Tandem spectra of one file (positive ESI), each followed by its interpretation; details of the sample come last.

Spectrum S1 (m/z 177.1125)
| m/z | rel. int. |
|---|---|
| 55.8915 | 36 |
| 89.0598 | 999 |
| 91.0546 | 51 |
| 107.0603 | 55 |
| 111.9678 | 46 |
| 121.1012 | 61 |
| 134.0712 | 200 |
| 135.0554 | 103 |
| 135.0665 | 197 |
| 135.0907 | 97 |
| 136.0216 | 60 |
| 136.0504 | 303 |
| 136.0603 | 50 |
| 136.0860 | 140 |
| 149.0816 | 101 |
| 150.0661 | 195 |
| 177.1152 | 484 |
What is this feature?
Best ion formula, uncertain: C8H17O4+. tR 11.7 min.

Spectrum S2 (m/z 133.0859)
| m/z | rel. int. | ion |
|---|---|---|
| 89.0021 | 294 |  |
| 89.0598 | 999 | C4H9O2+ |
| 90.0008 | 80 |  |
| 91.0543 | 24 |  |
| 98.0072 | 168 |  |
| 107.0602 | 23 |  |
| 117.9594 | 33 |  |
Annotation?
[M+H]+ of C6H12O3, probably Paraldehyde, CC1OC(C)OC(C)O1. tR 11.7 min.
Structure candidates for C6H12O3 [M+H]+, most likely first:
Paraldehyde, CC1OC(C)OC(C)O1, p=0.71
9-Crown-3, C1COCCOCCO1, p=0.08
other, p=0.21

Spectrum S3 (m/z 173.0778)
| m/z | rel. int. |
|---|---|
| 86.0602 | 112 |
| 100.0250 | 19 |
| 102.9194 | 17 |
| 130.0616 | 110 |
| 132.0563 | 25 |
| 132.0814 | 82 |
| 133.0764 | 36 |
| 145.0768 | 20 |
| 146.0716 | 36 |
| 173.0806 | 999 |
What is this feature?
No confident formula. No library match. tR 11.7 min.

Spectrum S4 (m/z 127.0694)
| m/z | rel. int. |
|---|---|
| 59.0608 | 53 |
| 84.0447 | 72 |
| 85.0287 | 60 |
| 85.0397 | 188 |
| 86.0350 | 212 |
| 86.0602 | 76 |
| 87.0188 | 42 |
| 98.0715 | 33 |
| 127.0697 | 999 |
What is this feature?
No confident formula. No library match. tR 11.7 min.

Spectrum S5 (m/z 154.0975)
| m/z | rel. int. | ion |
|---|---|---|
| 70.0654 | 62 | C4H8N+ |
| 72.9374 | 66 |  |
| 83.0604 | 50 | C4H7N2+ |
| 84.0444 | 52 | C4H6NO+ |
| 85.0395 | 28 |  |
| 86.0601 | 41 | C4H8NO+ |
| 111.0552 | 32 |  |
| 111.0667 | 106 |  |
| 112.0390 | 34 |  |
| 112.0505 | 160 | C4H6N3O+ |
| 112.0759 | 64 | C6H10NO+ |
| 113.0711 | 82 | C5H9N2O+ |
| 113.9638 | 79 |  |
| 114.0914 | 30 |  |
| 126.0663 | 999 | C5H8N3O+ |
| 131.9740 | 48 |  |
| 154.0974 | 709 | precursor |
Annotation?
Ion C7H12N3O+, likely [M+H]+ of C7H11N3O; structure open. tR 11.7 min.
Structure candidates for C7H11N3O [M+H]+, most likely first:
4-ethoxy-6-methylpyrimidin-2-amine, CCOc1cc(C)nc(N)n1, p=0.12
other, p=0.88

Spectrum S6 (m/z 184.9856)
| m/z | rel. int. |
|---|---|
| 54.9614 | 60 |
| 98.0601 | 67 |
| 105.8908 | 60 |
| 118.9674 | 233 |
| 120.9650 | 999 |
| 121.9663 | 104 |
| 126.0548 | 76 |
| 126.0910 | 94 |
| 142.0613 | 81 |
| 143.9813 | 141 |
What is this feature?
Reads as inorganic or metal-containing ion. tR 11.7 min.

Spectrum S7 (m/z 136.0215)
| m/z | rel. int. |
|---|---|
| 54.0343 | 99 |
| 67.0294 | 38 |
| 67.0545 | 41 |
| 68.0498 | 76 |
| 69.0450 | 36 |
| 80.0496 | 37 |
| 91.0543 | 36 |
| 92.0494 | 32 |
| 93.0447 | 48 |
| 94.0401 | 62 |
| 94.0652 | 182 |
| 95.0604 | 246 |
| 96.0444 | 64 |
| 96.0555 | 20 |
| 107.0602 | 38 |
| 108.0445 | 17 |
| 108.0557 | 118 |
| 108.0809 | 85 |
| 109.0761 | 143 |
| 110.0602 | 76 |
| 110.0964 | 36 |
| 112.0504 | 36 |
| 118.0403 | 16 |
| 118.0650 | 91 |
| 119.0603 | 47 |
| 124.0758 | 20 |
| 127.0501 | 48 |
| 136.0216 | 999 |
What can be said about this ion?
Best ion formula, uncertain: C7H6NS+. This spectrum alone may not be enough to confirm it. tR 11.7 min.

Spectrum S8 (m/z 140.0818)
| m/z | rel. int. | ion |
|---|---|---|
| 56.0500 | 193 | C3H6N+ |
| 57.0451 | 12 | C2H5N2+ |
| 57.9353 | 38 |  |
| 58.0293 | 20 | C2H4NO+ |
| 69.0450 | 12 | C3H5N2+ |
| 70.0654 | 19 | C4H8N+ |
| 72.9373 | 10 |  |
| 81.0703 | 7 |  |
| 84.0446 | 29 | C4H6NO+ |
| 95.0603 | 6 |  |
| 96.0556 | 10 |  |
| 97.0762 | 25 | C5H9N2+ |
| 98.0601 | 58 | C5H8NO+ |
| 98.0710 | 27 | C4H8N3+ |
| 98.0964 | 24 |  |
| 98.9612 | 17 |  |
| 99.0553 | 33 | C4H7N2O+ |
| 111.0554 | 10 | C5H7N2O+ |
| 111.0919 | 8 |  |
| 112.0507 | 25 | C4H6N3O+ |
| 112.0755 | 8 |  |
| 116.9719 | 259 |  |
| 121.0762 | 17 |  |
| 122.0711 | 18 | C6H8N3+ |
| 122.0968 | 10 |  |
| 123.0553 | 24 | C6H7N2O+ |
| 124.0394 | 11 |  |
| 140.0818 | 999 | precursor |
What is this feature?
Ion C6H10N3O+, likely [M+H]+ of C6H9N3O; structure open. A better scan would help confirm this. tR 11.7 min.

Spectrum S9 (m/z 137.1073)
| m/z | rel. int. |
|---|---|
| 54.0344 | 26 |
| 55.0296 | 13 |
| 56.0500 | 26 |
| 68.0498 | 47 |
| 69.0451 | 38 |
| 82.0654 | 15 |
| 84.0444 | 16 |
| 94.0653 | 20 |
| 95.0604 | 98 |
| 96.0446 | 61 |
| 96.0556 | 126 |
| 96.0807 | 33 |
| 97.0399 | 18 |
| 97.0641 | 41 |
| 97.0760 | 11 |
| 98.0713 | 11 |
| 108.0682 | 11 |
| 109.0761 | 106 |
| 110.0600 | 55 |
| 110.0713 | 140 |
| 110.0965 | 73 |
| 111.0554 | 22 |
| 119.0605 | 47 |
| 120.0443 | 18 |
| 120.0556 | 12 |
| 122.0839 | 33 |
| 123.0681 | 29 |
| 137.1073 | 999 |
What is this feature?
Ion formula C8H13N2+; adduct and structure open. tR 11.7 min.

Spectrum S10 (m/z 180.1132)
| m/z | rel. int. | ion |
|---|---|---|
| 72.9373 | 70 |  |
| 98.0602 | 75 | C5H8NO+ |
| 98.9612 | 65 |  |
| 110.0712 | 114 | C5H8N3+ |
| 111.0915 | 78 | C6H11N2+ |
| 113.9636 | 105 |  |
| 116.9719 | 837 |  |
| 121.0761 | 232 | C7H9N2+ |
| 124.0870 | 142 | C6H10N3+ |
| 135.0917 | 162 | C8H11N2+ |
| 136.0866 | 119 | C7H10N3+ |
| 137.0706 | 141 | C7H9N2O+ |
| 137.1070 | 81 | C8H13N2+ |
| 138.0659 | 183 | C6H8N3O+ |
| 138.1025 | 838 | C7H12N3+ |
| 139.0611 | 97 |  |
| 139.0862 | 324 | C7H11N2O+ |
| 139.0975 | 103 |  |
| 139.9879 | 289 |  |
| 148.9620 | 116 |  |
| 152.0815 | 96 | C7H10N3O+ |
| 152.1176 | 71 | C8H14N3+ |
| 155.9750 | 127 |  |
| 162.0661 | 163 |  |
| 162.1024 | 162 | C9H12N3+ |
| 163.0866 | 272 | C9H11N2O+ |
| 164.0820 | 221 | C8H10N3O+ |
| 180.1128 | 999 | precursor |
Annotation?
Best ion formula, uncertain: C9H14N3O+. tR 11.7 min.

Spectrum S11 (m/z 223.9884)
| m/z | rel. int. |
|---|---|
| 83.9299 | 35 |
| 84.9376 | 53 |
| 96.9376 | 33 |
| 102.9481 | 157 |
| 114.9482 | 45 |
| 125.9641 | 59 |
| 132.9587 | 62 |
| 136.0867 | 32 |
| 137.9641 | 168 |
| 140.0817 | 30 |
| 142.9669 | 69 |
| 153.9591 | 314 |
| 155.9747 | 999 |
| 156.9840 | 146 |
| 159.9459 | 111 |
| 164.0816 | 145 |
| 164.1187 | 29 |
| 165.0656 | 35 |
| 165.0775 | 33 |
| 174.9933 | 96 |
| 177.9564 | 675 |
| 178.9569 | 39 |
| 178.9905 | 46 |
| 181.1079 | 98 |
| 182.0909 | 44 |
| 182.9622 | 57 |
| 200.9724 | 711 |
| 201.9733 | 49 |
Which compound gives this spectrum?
Reads as inorganic or metal-containing ion. tR 11.8 min.

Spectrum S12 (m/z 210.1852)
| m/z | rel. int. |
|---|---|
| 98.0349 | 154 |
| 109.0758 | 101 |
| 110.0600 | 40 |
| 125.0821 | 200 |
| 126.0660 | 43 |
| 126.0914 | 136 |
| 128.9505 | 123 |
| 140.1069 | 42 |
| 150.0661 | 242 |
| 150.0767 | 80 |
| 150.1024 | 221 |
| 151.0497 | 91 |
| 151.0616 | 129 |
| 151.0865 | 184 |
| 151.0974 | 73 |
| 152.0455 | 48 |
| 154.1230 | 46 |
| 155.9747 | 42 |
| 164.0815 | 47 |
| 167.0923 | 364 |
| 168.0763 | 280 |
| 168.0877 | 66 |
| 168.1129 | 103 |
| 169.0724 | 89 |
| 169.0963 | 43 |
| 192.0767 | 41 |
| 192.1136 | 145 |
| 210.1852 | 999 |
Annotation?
Best ion formula, uncertain: C13H24NO+. This spectrum alone may not be enough to confirm it. Some main peaks are unassigned, so the spectrum may be mixed. tR 11.8 min.

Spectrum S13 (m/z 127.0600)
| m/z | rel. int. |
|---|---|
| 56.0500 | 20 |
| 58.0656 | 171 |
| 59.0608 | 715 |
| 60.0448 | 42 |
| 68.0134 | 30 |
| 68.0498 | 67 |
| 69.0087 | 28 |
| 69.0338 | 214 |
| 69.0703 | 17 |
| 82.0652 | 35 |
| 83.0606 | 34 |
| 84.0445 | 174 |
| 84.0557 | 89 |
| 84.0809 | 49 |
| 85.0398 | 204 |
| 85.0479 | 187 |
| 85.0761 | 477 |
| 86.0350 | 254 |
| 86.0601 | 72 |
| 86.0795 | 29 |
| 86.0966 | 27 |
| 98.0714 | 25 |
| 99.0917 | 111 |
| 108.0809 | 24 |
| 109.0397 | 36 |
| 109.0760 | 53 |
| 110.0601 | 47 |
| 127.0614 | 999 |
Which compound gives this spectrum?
Small ions: 85.0398 C3H5N2O+, 84.0557 C3H6N3+, 84.0445 C4H6NO+, 60.0448 C2H6NO+, 59.0608 C2H7N2+, 58.0656 C3H8N+. Commonly read as 84.0445 (glutamate or glutamine fragment), though other structures fit. No confident formula. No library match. tR 11.8 min.

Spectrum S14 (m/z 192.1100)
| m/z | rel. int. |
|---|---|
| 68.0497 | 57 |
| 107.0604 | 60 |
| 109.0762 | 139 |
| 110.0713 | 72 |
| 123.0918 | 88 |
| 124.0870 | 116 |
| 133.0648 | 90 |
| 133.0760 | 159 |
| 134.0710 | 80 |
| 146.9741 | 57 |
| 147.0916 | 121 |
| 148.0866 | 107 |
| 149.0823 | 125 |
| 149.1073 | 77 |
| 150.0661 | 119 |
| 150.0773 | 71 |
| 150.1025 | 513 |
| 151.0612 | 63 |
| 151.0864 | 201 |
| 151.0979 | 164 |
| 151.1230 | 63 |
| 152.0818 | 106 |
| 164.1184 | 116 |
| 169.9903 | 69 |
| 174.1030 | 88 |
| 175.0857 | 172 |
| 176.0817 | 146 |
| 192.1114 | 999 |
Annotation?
Small ions: 151.0979 C7H11N4+, 150.1025 C8H12N3+, 150.0773 C6H8N5+, 149.0823 C7H9N4+, 148.0866 C8H10N3+, 134.0710 C7H8N3+, 124.0870 C6H10N3+, 123.0918 C7H11N2+, 110.0713 C5H8N3+, 109.0762 C6H9N2+, 68.0497 C4H6N+. No confident formula. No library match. tR 11.8 min.

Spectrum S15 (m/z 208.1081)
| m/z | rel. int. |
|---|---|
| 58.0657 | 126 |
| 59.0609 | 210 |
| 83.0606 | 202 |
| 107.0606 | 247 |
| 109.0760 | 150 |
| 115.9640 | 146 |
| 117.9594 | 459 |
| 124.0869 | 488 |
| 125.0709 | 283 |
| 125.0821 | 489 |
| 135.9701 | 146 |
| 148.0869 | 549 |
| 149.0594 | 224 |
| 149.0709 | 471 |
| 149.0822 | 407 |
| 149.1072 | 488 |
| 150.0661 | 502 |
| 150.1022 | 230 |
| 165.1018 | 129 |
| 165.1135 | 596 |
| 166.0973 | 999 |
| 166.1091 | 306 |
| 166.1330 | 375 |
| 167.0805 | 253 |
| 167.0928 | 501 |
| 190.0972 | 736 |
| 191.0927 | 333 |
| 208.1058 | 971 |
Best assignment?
Losses from the precursor: H2O to 190.0972, C2H2O to 166.0973, HNCO to 165.1018, C2H4O2 to 148.0869. Small ions: 167.0928 C7H11N4O+, 166.0973 C8H12N3O+, 150.1022 C8H12N3+, 149.1072 C9H13N2+, 149.0822 C7H9N4+, 148.0869 C8H10N3+, 125.0709 C6H9N2O+, 124.0869 C6H10N3+, 109.0760 C6H9N2+, 107.0606 C6H7N2+, 83.0606 C4H7N2+, 59.0609 C2H7N2+, 58.0657 C3H8N+. No confident formula. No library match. tR 11.8 min.

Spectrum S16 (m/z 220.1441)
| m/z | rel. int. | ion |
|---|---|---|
| 59.0606 | 77 | C2H7N2+ |
| 97.0756 | 102 | C5H9N2+ |
| 109.0756 | 85 | C6H9N2+ |
| 121.0752 | 82 | C7H9N2+ |
| 124.0870 | 128 | C6H10N3+ |
| 135.0909 | 82 | C8H11N2+ |
| 136.0865 | 124 | C7H10N3+ |
| 137.1068 | 100 | C8H13N2+ |
| 156.9705 | 143 |  |
| 160.0858 | 107 |  |
| 161.0702 | 52 | C9H9N2O+ |
| 161.0817 | 76 |  |
| 161.1072 | 258 | C10H13N2+ |
| 162.0903 | 75 |  |
| 162.1018 | 272 | C9H12N3+ |
| 174.1019 | 77 | C10H12N3+ |
| 175.1223 | 74 | C11H15N2+ |
| 177.1139 | 222 |  |
| 177.1375 | 69 |  |
| 178.0956 | 128 |  |
| 178.1086 | 122 |  |
| 178.1335 | 307 | C10H16N3+ |
| 179.1157 | 58 |  |
| 179.1287 | 85 |  |
| 202.1328 | 76 |  |
| 203.1149 | 58 |  |
| 204.1121 | 88 |  |
| 220.1435 | 999 | precursor |
Identity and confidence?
Best ion formula, uncertain: C12H18N3O+. This spectrum alone may not be enough to confirm it. tR 11.8 min.

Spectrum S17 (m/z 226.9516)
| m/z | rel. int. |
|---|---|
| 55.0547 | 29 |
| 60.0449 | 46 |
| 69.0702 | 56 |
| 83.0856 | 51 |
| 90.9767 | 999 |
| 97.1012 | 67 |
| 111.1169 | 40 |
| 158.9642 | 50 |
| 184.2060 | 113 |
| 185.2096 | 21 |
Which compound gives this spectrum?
Probably not a sample metabolite as such: salt cluster ion, C3HO4F3Na3+. tR 11.8 min.

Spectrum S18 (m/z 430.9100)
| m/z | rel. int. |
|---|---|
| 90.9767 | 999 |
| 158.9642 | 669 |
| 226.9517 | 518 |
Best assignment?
Reads as inorganic or metal-containing ion. tR 11.8 min.

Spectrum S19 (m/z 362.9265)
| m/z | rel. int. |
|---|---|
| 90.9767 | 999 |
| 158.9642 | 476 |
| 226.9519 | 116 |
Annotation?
Probably not a sample metabolite as such: salt cluster ion, C5H5O10Na6+. tR 11.8 min.

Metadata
Source given for the study: C57BL/6N
Instrument: Q Exactive
Preparation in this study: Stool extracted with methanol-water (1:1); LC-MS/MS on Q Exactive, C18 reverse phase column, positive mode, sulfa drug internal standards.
This injection: time: necropsy; latitude and longitude as deposited: 42.06 N, 87.67 W; method: C18 reverse phase, positive mode, Q Exactive; material: drinking water; extract: methanol-water (1:1)
Study: ONR Primary - Stool
Tags: sleep, GNPS, ONR, Stool, Metabolomics
